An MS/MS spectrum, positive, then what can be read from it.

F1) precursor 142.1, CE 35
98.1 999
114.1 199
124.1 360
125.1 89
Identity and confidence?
Ion formula probably C6H12N3O+. A better scan would help confirm this. It comes off at 14.0 min.

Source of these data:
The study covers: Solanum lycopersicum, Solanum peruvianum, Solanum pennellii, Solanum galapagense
Instrument: LTQ-FT (Thermo Fisher Scientific)
This injection: tissue: fruit; cultivar: LA3858; organism: Solanum peruvianum
Dataset: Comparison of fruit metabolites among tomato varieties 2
